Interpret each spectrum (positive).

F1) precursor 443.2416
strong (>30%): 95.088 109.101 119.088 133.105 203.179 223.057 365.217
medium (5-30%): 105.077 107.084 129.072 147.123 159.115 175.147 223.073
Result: Tentatively COc1cc2ccc(=O)oc2c(OC)c1OCC1C(C)=CCC2C(C)(C)C(O)CCC12C (C26H34O6, [M+H]+). Retention 6.8 min.

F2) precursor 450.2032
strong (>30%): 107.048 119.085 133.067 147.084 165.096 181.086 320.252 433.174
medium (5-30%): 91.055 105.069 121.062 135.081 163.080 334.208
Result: Mass differences fit NH3 to 433.174. By mass alone: 91.055 C7H7+. Retention 6.8 min.

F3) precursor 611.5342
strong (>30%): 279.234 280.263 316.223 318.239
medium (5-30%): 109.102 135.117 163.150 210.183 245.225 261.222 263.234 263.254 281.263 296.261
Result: By mass alone: 163.150 C12H19+, 135.117 C10H15+, 109.102 C8H13+. Retention 6.8 min.

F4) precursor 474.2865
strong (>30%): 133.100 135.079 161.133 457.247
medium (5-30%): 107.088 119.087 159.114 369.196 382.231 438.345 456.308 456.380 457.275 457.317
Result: By mass alone: 161.133 C12H17+. Retention 6.9 min.

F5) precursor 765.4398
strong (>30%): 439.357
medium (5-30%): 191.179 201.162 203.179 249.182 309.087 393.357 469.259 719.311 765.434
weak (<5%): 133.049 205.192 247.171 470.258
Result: Ion C41H65O13+, likely [M+H]+ of C41H64O13; structure open. (p = 0.83). Retention 6.9 min.
Peak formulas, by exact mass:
133.049 C5H9O4+
191.179 C14H23+
203.179 C15H23+
247.171 C16H23O2+
439.357 C30H47O2+
469.259 C28H37O6+
Structure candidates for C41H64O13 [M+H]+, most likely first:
Momordin Ic, CC1(C)CCC2(C(=O)O)CCC3(C)C(=CCC4C5(C)CCC(OC6OC(C(=O)O)C(O)C(OC7OCC(O)C(O)C7O)C6O)C(C)(C)C5CCC43C)C2C1: 14%
CC1(C)CCC2(C(=O)O)CCC3(C)C(=CCC4C5(C)CCC(OC6OC(C(=O)O)C(O)C(O)C6OC6OCC(O)C(O)C6O)C(C)(C)C5CCC43C)C2C1: 13%
Scoparianoside C, CC1(C)CCC2(C(=O)O)CCC3(C)C(=C2C1)CCC1C2(C)CCC(OC4OC(C(=O)O)C(O)C(OC5OCC(O)C(O)C5O)C4O)C(C)(C)C2CCC13C: 4%
something else: 69%

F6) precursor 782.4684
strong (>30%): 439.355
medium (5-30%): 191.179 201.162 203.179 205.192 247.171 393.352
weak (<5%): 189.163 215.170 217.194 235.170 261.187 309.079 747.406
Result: Tentative composition C41H68NO13+. This ion alone may not settle the call. (p = 0.72). Retention 6.9 min.
Peak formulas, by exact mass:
189.163 C14H21+
191.179 C14H23+
201.162 C15H21+
203.179 C15H23+
247.171 C16H23O2+
261.187 C17H25O2+
393.352 C29H45+
439.355 C30H47O2+

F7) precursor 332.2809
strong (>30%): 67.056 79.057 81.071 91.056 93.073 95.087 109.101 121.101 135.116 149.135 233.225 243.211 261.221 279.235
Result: Ion C18H38NO4+, likely [M+NH4]+ of C18H34O4; structure open. A better scan would help confirm this. (p = 0.91). Retention 6.9 min.
Peak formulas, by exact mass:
67.056 C5H7+
81.071 C6H9+
91.056 C7H7+
95.087 C7H11+
109.101 C8H13+
121.101 C9H13+
135.116 C10H15+
233.225 C17H29+ loss of CH9NO4
243.211 C18H27+ loss of H11NO4
261.221 C18H29O+ loss of H9NO3
279.235 C18H31O2+ loss of 2 H2O + NH3

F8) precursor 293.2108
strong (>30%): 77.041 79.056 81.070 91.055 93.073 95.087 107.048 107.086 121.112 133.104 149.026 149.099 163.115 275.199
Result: Mass differences fit H2O to 275.199. By mass alone: 107.086 C8H11+, 91.055 C7H7+, 81.070 C6H9+. Retention 6.9 min.

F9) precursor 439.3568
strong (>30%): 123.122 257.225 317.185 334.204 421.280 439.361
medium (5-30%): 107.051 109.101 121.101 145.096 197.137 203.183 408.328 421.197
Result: Composition C30H47O2+; not identified further. Retention 6.9 min.

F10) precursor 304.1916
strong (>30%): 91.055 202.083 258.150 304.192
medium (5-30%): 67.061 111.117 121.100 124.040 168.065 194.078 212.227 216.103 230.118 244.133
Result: Mass differences fit C2H6O to 258.150. By mass alone: 111.117 C8H15+. Retention 6.9 min.

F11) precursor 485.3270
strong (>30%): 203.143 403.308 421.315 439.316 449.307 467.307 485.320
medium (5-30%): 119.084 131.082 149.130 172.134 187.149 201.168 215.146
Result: Composition C30H45O5+; not identified further. Retention 6.9 min.

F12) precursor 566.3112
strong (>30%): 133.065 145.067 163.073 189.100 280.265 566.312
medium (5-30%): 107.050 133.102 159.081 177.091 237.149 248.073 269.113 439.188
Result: By mass alone: 133.102 C10H13+. Retention 6.9 min.

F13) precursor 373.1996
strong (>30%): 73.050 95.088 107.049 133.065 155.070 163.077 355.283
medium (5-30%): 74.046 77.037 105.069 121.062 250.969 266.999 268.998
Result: Tentative composition C22H29O5+. Retention 7.0 min.

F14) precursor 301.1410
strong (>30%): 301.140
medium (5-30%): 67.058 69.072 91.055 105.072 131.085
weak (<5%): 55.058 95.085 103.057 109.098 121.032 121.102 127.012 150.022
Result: Tentative composition C16H22NaO4+. Retention 7.0 min.

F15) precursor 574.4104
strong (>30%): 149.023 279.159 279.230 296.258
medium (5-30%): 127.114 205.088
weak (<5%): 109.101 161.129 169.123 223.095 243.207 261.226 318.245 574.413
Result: Formula candidates: C34H56NO6+ (83% of fragment height). Under C34H56NO6+: assigned ions: 296.258 C18H34NO2+, 279.230 C18H31O2+, 279.159 C16H23O4+, 205.088 C12H13O3+, 149.023 C8H5O3+. Retention 7.0 min.

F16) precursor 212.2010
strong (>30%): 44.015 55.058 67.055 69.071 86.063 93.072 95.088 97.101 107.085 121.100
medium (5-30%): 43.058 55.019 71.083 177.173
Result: Composition C13H26NO+; not identified further. A better scan would help confirm this. Some main peaks are unassigned, so the spectrum may be mixed. Retention 7.0 min.

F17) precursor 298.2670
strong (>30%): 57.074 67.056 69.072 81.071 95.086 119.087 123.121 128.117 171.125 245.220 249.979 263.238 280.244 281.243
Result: Mass differences fit NH3 to 281.243. By mass alone: 81.071 C6H9+. Retention 7.0 min.

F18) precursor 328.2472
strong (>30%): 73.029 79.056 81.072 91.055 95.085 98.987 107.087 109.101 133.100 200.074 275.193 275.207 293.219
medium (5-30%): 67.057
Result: Tentative composition C18H34NO4+. Retention 7.0 min.

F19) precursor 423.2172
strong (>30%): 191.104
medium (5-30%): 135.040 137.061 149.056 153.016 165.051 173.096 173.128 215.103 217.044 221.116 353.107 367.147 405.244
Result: Tentative composition C26H31O5+. Some main peaks are unassigned, so the spectrum may be mixed. Retention 7.0 min.

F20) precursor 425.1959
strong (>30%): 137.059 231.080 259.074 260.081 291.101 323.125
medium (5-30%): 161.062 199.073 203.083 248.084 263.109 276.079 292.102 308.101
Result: Ion C25H29O6+, likely [M+H]+ of C25H28O6; structure open. Likely class: 2-arylbenzofuran flavonoids. (p = 0.74). Retention 7.0 min.
Peak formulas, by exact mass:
137.059 C8H9O2+
231.080 C17H11O+
263.109 C18H15O2+
291.101 C19H15O3+
323.125 C20H19O4+
Structure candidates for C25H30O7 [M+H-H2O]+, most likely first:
COc1cc(C2Oc3c(OC)cc(C=CCO)cc3C2COC(=O)CC(C)C)ccc1O (in silico): 11%
something else: 89%

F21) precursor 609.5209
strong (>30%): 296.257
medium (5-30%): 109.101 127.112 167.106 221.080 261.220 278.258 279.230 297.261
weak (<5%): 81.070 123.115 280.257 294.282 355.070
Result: Tentative composition C36H69N2O5+. This ion alone may not settle the call. (p = 0.68). Retention 7.0 min.
Peak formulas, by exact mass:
81.070 C6H9+
109.101 C8H13+
127.112 C8H15O+
167.106 C10H15O2+
221.080 C12H13O4+
294.282 C19H36NO+
296.257 C18H34NO2+

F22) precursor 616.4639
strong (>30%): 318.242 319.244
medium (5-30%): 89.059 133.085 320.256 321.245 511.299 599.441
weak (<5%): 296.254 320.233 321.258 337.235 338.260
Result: Mass differences fit NH3 to 599.441. By mass alone: 89.059 C4H9O2+. Formula candidates: C36H62N3O5+ (93% of fragment height). Retention 7.0 min.

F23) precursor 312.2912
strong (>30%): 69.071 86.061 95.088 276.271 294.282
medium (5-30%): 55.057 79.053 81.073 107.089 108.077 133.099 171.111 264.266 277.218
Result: Mass differences fit H2O to 294.282, 2 H2O to 276.271. By mass alone: 86.061 C4H8NO+, 69.071 C5H9+. Retention 7.1 min.

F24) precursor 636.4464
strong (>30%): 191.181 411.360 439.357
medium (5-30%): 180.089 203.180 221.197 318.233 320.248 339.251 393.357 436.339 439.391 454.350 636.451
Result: [M+NH4]+ of C36H58O8; a weak lead is CC1(C)CCC2(C(=O)OC3OC(CO)C(O)C(O)C3O)CCC3(C)C(=CCC4C5(C)CCC(O)C(C)(C)C5CCC43C)C2C1 or something close to it. (p = 0.51). Retention 7.1 min.
Peak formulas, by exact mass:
191.181 C14H23+
203.180 C15H23+
339.251 C20H35O4+
411.360 C29H47O+
439.357 C30H47O2+
439.391 C31H51O+
454.350 C26H48NO5+
636.451 precursor
Structure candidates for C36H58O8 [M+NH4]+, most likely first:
CC1(C)CCC2(C(=O)OC3OC(CO)C(O)C(O)C3O)CCC3(C)C(=CCC4C5(C)CCC(O)C(C)(C)C5CCC43C)C2C1: 51%
CC1CCC2(C(=O)OC3OC(CO)C(O)C(O)C3O)CCC3(C)C(=CCC4C5(C)CCCC(C)(C)C5CCC43C)C2C1(C)O: 14%
CC1CCC2(C(=O)OC3OC(CO)C(O)C(O)C3O)CCC3(C)C(=CCC4C5(C)CCC(O)C(C)(C)C5CCC43C)C2C1C: 10%
something else: 25%

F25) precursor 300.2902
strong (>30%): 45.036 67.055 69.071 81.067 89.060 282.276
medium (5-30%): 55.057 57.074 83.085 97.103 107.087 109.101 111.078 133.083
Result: Composition C18H38NO2+; not identified further. Retention 7.1 min.

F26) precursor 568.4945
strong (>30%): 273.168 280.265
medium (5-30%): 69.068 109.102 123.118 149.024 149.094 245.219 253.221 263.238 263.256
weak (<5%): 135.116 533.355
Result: Tentative composition C34H66NO5+. (p = 0.70). Retention 7.1 min.
Peak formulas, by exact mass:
109.102 C8H13+
123.118 C9H15+
149.024 C8H5O3+
263.238 C18H31O+
273.168 C14H25O5+
280.265 C18H34NO+

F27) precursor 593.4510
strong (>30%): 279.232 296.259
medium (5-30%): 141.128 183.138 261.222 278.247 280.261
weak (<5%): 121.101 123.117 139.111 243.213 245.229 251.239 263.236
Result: Formula candidates: C34H61N2O6+ (94% of fragment height). Retention 7.1 min.

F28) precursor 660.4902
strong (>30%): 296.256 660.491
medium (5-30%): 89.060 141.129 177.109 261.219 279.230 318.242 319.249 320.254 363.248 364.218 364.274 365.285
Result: By mass alone: 141.129 C9H17O+, 89.060 C4H9O2+. Retention 7.1 min.

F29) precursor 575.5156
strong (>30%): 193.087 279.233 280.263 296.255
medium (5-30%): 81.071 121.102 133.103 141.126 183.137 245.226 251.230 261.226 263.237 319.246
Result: By mass alone: 121.102 C9H13+, 81.071 C6H9+. Retention 7.1 min.

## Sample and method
Source given for the study: unidentified soil organisms
MS platform: TripleTOF 5600
Sample: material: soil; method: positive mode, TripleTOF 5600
Title: Nitrogen deposition soil samples
Tags: untargeted soil metabolomics
MassIVE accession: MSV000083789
